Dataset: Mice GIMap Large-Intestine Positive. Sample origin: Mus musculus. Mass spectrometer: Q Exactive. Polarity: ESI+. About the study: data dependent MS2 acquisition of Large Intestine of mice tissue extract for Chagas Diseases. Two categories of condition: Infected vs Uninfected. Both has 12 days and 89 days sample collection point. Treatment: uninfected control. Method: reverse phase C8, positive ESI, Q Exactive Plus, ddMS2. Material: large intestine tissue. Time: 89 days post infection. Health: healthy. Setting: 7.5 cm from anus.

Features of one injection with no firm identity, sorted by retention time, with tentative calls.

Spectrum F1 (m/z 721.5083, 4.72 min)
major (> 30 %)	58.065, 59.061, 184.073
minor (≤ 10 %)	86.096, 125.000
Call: Low-mass fragments fit 86.096 C5H12N+, 59.061 C2H7N2+, 58.065 C3H8N+.

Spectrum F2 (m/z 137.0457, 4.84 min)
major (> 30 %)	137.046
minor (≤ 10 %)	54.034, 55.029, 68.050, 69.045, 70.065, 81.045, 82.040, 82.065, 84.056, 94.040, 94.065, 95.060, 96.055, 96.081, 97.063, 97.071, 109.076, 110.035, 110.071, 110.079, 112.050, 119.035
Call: [M+H]+ of C5H4N4O; best candidate, uncertain: Hypoxanthine, Oc1ncnc2nc[nH]c12.

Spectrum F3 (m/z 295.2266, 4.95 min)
major (> 30 %)	55.055 [C4H7+], 67.054 [C5H7+], 69.070 [C5H9+], 71.086 [C5H11+], 79.054 [C6H7+], 81.070 [C6H9+], 93.070 [C7H9+], 95.049 [C6H7O+], 95.086 [C7H11+], 179.143 [C12H19O+], 277.216 [C18H29O2+ (H2O lost)]
moderate (10–30 %)	81.034 [C5H5O+], 83.049 [C5H7O+], 83.085 [C6H11+], 91.054 [C7H7+], 99.080 [C6H11O+], 105.070 [C8H9+], 107.085 [C8H11+], 109.101 [C8H13+], 119.085 [C9H11+], 121.101 [C9H13+], 133.101 [C10H13+], 135.117 [C10H15+], 147.117 [C11H15+], 151.112 [C10H15O+], 161.133 [C12H17+], 241.195 [C18H25+ (3 H2O lost)], 295.226 [C18H31O3+ (precursor)]
Call: A weak lead: FA 18:3;O, C18H30O3, [M+H]+. (p = 0.55)

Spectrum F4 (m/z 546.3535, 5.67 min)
major (> 30 %)	104.107 [C5H14NO+], 487.279 [C23H45NaO7P+ (C3H9N lost)]
moderate (10–30 %)	86.096 [C5H12N+], 146.982 [C2H5NaO4P+], 184.074, 546.352 [C26H54NNaO7P+ (precursor)]
minor (≤ 10 %)	57.070 [C4H9+], 60.081 [C3H10N+], 67.054, 71.073, 71.086, 88.039, 95.086, 125.000, 341.306 [C21H41O3+]
Call: Likely formula C26H54NO7P ([M+Na]+, ion C26H54NNaO7P+). (p = 0.98)

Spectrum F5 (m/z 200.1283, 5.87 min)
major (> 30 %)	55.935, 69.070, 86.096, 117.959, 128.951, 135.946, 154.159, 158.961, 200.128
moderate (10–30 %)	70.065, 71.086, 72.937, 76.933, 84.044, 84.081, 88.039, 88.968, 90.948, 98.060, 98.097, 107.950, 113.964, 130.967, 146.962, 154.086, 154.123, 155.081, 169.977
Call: Tentative composition C10H18NO3+. The call may need more than this one scan. Some main peaks are unassigned, so the spectrum may be mixed.

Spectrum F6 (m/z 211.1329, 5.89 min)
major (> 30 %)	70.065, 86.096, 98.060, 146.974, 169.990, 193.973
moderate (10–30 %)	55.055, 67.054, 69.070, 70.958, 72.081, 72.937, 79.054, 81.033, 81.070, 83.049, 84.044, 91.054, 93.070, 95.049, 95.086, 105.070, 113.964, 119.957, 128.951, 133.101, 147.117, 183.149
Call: Mass differences fit CH2O2 + H2O to 147.117. Low-mass fragments fit 147.117 C11H15+, 133.101 C10H13+, 105.070 C8H9+, 95.086 C7H11+, 95.049 C6H7O+, 93.070 C7H9+, 91.054 C7H7+, 86.096 C5H12N+, 83.049 C5H7O+, 81.070 C6H9+, 81.033 C5H5O+, 79.054 C6H7+, 72.081 C4H10N+, 69.070 C5H9+, 67.054 C5H7+, 55.055 C4H7+.

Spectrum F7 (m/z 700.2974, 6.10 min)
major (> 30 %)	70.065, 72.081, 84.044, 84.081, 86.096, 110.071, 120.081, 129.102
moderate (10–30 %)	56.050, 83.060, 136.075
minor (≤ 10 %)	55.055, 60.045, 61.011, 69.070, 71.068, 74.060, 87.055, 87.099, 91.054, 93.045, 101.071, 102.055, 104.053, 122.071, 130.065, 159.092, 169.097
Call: Ranked ion formulas (unconfirmed): C24H50N3O20+ (96% of fragment height). If C24H50N3O20+: assigned ions: 136.075 C8H10NO+, 129.102 C6H13N2O+, 120.081 C8H10N+, 110.071 C5H8N3+, 102.055 C4H8NO2+, 101.071 C4H9N2O+, 91.054 C7H7+, 86.096 C5H12N+, 84.081 C5H10N+, 84.044 C4H6NO+, 83.060 C4H7N2+, 72.081 C4H10N+, 70.065 C4H8N+, 69.070 C5H9+, 56.050 C3H6N+, 55.055 C4H7+.

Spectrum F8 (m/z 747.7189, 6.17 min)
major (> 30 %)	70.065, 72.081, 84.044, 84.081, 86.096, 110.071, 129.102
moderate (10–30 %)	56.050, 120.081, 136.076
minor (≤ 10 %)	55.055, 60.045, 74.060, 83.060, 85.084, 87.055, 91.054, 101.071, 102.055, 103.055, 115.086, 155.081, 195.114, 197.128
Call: Low-mass fragments fit 136.076 C8H10NO+, 129.102 C6H13N2O+, 120.081 C8H10N+, 110.071 C5H8N3+, 86.096 C5H12N+, 84.081 C5H10N+, 84.044 C4H6NO+, 83.060 C4H7N2+, 72.081 C4H10N+, 70.065 C4H8N+, 60.045 C2H6NO+, 56.050 C3H6N+.

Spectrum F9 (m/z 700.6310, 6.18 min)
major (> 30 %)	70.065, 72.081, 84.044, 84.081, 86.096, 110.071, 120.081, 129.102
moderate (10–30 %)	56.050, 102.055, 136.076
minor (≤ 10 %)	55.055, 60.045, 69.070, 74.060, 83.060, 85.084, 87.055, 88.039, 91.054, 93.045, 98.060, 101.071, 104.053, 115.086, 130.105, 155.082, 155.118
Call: Low-mass fragments fit 136.076 C8H10NO+, 129.102 C6H13N2O+, 120.081 C8H10N+, 110.071 C5H8N3+, 102.055 C4H8NO2+, 86.096 C5H12N+, 84.081 C5H10N+, 84.044 C4H6NO+, 83.060 C4H7N2+, 72.081 C4H10N+, 70.065 C4H8N+, 69.070 C5H9+, 60.045 C2H6NO+, 56.050 C3H6N+, 55.055 C4H7+.

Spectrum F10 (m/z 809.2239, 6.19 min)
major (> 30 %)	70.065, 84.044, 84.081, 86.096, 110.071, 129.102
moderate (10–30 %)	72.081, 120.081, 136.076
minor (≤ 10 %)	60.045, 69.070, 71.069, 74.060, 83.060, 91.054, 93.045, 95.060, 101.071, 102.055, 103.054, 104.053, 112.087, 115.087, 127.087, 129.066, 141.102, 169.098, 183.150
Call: Low-mass fragments fit 136.076 C8H10NO+, 129.102 C6H13N2O+, 120.081 C8H10N+, 115.087 C5H11N2O+, 110.071 C5H8N3+, 102.055 C4H8NO2+, 101.071 C4H9N2O+, 93.045 C5H5N2+, 91.054 C7H7+, 86.096 C5H12N+, 84.081 C5H10N+, 84.044 C4H6NO+, 83.060 C4H7N2+, 72.081 C4H10N+, 70.065 C4H8N+.

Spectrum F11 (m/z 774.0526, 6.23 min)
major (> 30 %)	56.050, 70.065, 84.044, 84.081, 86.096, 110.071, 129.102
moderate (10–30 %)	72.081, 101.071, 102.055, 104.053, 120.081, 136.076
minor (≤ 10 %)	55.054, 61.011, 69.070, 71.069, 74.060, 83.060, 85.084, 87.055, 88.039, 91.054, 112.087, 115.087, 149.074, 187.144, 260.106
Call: Low-mass fragments fit 136.076 C8H10NO+, 129.102 C6H13N2O+, 120.081 C8H10N+, 115.087 C5H11N2O+, 112.087 C5H10N3+, 110.071 C5H8N3+, 102.055 C4H8NO2+, 101.071 C4H9N2O+, 91.054 C7H7+, 86.096 C5H12N+, 84.081 C5H10N+, 84.044 C4H6NO+, 83.060 C4H7N2+, 74.060 C3H8NO+, 72.081 C4H10N+, 70.065 C4H8N+, 69.070 C5H9+, 56.050 C3H6N+, 55.054 C4H7+.

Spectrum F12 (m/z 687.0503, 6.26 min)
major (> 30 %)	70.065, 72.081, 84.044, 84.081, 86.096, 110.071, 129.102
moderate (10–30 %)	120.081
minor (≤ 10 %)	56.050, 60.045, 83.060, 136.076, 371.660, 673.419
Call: Low-mass fragments fit 136.076 C8H10NO+, 129.102 C6H13N2O+, 120.081 C8H10N+, 110.071 C5H8N3+, 86.096 C5H12N+, 84.081 C5H10N+, 84.044 C4H6NO+, 83.060 C4H7N2+, 72.081 C4H10N+, 70.065 C4H8N+, 60.045 C2H6NO+, 56.050 C3H6N+.
